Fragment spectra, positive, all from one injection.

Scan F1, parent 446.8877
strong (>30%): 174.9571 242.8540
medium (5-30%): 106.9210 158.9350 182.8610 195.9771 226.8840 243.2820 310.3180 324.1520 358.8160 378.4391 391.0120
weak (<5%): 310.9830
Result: Reads as inorganic or metal-containing ion. Elutes at 352 s.

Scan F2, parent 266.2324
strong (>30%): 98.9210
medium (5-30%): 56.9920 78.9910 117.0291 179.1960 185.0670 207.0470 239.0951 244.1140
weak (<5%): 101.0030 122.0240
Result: Ion formula probably C13H32NO4+. This ion alone may not settle the call. Some main peaks are unassigned, so the spectrum may be mixed. Elutes at 358 s.

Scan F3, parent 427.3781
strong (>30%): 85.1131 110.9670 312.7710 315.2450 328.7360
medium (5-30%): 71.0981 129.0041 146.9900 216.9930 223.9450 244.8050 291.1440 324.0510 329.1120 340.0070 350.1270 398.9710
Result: Ion formula C26H51O4+; adduct and structure open. This scan alone may not settle the call. Some main peaks are unassigned, so the spectrum may be mixed. Elutes at 359 s.

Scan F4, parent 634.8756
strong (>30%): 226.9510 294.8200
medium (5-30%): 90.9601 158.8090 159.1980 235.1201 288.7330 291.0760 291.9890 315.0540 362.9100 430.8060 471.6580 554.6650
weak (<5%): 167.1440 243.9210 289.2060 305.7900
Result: Reads as inorganic or metal-containing ion. Elutes at 362 s.

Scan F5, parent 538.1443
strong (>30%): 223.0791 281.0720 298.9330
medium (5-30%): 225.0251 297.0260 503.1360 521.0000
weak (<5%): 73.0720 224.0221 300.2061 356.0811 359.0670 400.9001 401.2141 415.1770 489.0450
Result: Reads as siloxane background ion. This scan alone may not settle the call. Elutes at 368 s.

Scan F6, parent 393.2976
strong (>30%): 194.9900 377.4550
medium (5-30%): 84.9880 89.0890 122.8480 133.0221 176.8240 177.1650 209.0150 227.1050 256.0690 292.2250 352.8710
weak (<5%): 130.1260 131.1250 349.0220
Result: Ion formula probably C22H42NaO4+. This ion alone may not settle the call. Some main peaks are unassigned, so the spectrum may be mixed. Elutes at 376 s.

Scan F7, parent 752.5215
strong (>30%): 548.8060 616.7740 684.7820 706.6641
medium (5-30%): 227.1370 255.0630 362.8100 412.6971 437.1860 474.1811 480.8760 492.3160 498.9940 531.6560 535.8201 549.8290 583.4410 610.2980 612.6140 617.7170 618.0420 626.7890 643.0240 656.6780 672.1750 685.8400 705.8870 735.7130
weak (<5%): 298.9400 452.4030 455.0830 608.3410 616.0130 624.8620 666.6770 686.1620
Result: Ion formula probably C42H75NO8P+. This ion alone may not settle the call. Some main peaks are unassigned, so the spectrum may be mixed. Elutes at 379 s.

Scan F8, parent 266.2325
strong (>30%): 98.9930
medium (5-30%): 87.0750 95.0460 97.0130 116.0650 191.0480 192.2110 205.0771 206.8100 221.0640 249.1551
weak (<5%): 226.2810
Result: Ion formula C13H32NO4+; adduct and structure open. This ion alone may not settle the call. Some main peaks are unassigned, so the spectrum may be mixed. Elutes at 390 s.

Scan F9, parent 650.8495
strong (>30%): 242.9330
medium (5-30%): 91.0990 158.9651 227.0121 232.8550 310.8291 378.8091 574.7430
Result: Reads as inorganic or metal-containing ion. Elutes at 391 s.

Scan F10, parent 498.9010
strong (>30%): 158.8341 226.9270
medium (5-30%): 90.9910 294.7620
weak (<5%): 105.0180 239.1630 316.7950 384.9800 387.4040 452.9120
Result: Reads as inorganic or metal-containing ion. Elutes at 406 s.

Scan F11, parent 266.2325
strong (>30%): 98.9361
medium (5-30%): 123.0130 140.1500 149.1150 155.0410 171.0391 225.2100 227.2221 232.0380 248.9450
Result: Ion formula C13H32NO4+; adduct and structure open. This ion alone may not settle the call. Some main peaks are unassigned, so the spectrum may be mixed. Elutes at 423 s.

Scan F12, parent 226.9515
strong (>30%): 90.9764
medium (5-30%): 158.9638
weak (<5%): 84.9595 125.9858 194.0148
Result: Reads as salt cluster ion (C3H3O6Na4+). Elutes at 437 s.

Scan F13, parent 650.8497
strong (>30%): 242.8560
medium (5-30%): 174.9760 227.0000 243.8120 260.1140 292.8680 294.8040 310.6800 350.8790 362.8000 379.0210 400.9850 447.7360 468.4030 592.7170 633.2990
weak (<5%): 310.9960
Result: Reads as inorganic or metal-containing ion. Elutes at 439 s.

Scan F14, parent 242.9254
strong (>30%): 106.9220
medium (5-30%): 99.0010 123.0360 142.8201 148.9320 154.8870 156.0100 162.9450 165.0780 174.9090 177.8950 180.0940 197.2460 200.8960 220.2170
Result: Reads as inorganic or metal-containing ion. Elutes at 439 s.

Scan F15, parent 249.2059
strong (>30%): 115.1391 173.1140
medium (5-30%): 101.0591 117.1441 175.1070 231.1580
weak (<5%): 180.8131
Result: Ion formula C13H29O4+; adduct and structure open. This scan alone may not settle the call. Some main peaks are unassigned, so the spectrum may be mixed. Elutes at 449 s.

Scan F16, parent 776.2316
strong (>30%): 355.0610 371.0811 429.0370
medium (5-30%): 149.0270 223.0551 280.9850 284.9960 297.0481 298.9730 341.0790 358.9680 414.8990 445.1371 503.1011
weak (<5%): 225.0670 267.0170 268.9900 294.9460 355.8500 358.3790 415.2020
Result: Reads as siloxane background ion. This scan alone may not settle the call. Elutes at 452 s.

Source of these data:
Organism: Komagataella phaffii
Instrument: Orbitrap ID-X
Sample metadata: material: yeast cells; method: reverse phase, positive mode, MSn (MS3) on Orbitrap ID-X
Data set: Komagataella phaffii lipids RP IDX
Keywords: yeast, RP, lipids
